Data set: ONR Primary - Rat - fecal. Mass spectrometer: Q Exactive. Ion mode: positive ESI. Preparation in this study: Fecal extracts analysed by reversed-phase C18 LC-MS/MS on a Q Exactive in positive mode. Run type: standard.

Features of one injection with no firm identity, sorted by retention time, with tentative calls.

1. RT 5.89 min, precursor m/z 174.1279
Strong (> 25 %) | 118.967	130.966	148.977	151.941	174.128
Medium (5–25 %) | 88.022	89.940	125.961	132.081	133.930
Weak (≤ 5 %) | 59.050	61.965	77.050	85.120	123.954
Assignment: Likely inorganic or metal-containing ion.

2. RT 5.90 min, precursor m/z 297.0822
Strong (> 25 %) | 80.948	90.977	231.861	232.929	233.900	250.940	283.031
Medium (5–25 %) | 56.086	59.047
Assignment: Likely metal adduct ion. This scan alone may not settle the call.

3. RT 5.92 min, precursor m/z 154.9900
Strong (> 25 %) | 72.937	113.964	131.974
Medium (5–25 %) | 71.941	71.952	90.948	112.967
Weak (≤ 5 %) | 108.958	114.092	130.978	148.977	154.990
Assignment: Likely inorganic or metal-containing ion.

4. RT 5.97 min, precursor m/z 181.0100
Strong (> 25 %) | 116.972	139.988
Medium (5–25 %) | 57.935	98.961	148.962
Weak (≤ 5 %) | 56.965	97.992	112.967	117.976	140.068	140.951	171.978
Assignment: Likely inorganic or metal-containing ion.

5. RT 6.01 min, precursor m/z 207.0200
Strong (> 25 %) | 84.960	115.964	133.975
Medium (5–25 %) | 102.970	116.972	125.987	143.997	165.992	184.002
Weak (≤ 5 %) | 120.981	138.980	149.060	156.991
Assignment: Likely inorganic or metal-containing ion.

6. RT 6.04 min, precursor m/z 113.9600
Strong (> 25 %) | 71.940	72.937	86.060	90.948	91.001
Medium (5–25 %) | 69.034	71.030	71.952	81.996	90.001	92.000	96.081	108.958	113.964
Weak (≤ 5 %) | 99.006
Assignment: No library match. Formula: undetermined.

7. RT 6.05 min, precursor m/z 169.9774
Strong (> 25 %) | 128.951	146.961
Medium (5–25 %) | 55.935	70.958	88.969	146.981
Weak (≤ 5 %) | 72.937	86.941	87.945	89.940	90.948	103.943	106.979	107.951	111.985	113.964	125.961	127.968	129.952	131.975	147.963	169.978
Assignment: Likely inorganic or metal-containing ion.

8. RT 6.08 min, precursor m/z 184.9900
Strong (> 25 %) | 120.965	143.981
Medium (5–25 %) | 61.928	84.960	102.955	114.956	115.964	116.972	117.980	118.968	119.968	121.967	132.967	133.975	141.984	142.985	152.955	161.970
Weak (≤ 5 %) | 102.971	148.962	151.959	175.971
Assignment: Likely inorganic or metal-containing ion.

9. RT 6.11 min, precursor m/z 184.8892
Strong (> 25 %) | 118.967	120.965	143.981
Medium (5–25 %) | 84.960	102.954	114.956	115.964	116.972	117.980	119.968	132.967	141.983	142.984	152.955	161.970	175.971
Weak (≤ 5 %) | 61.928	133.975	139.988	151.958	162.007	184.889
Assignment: Likely inorganic or metal-containing ion.

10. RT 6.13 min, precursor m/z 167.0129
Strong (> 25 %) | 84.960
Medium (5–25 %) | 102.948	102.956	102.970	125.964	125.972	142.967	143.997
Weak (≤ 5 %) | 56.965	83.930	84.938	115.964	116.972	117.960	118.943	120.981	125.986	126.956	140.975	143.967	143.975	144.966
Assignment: Likely inorganic or metal-containing ion.

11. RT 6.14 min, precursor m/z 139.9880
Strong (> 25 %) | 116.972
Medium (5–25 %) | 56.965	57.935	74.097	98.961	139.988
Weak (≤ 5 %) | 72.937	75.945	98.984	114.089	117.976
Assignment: Likely inorganic or metal-containing ion.

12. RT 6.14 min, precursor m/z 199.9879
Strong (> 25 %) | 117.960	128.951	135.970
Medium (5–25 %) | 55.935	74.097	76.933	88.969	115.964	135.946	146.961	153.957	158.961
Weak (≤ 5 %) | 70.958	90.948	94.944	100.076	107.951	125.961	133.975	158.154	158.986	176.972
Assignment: Likely inorganic or metal-containing ion.

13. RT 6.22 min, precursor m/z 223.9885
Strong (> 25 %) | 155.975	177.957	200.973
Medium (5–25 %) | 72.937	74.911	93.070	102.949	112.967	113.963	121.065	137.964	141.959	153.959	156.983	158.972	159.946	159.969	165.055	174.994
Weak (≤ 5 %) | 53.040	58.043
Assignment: Likely inorganic or metal-containing ion.

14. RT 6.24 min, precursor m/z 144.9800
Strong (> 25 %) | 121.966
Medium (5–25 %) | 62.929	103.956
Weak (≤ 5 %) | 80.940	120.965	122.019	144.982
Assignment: Likely inorganic or metal-containing ion. This scan alone may not settle the call.

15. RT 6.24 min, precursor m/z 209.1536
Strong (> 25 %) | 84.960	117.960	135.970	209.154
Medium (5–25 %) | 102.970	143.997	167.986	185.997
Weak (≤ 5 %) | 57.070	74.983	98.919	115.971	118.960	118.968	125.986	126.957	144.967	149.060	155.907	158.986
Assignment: Composition C13H21O2+; not identified further. This scan alone may not settle the call. Some main peaks are unassigned, so the spectrum may be mixed.

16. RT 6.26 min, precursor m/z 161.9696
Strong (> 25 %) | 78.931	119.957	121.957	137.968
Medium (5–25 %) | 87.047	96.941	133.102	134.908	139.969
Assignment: Likely inorganic or metal-containing ion.

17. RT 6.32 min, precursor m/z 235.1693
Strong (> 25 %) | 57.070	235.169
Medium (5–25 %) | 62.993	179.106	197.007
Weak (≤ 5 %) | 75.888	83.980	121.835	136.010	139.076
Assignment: Tentatively 3,5-Ditert-butyl-4-hydroxybenzaldehyde, CC(C)(C)c1cc(C=O)cc(C(C)(C)C)c1O (C15H22O2, [M+H]+).
Structure candidates for C15H22O2 [M+H]+, most likely first: 3,5-Ditert-butyl-4-hydroxybenzaldehyde, CC(C)(C)c1cc(C=O)cc(C(C)(C)C)c1O 61%; 3,5-Di-tert-butylsalicylaldehyde, CC(C)(C)c1cc(C=O)c(O)c(C(C)(C)C)c1 10%; something else 29%
Annotated peaks: 57.070 C4H9+; 139.076 C8H11O2+; 179.106 C11H15O2+; 235.169 C15H23O2+ (precursor)

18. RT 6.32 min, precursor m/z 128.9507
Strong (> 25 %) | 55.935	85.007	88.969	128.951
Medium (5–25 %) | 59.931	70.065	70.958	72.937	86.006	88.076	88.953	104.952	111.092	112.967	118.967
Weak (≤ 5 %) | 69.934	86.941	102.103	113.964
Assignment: Likely inorganic or metal-containing ion.

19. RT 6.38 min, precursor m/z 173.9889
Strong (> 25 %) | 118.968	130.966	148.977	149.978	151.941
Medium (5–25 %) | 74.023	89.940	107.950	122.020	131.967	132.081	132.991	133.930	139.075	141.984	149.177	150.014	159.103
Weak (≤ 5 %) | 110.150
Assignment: Likely inorganic or metal-containing ion.

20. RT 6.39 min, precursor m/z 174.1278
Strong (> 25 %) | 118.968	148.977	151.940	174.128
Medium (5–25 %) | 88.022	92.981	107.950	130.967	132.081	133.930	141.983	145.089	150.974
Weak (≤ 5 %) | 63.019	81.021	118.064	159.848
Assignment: Likely inorganic or metal-containing ion.

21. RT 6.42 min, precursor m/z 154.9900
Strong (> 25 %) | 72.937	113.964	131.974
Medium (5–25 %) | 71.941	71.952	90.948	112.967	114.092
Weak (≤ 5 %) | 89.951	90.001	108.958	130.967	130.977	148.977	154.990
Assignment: Likely inorganic or metal-containing ion.

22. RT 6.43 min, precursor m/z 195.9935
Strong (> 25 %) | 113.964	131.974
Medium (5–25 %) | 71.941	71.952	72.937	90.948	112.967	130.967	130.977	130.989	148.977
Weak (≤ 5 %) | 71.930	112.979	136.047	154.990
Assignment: Likely inorganic or metal-containing ion.
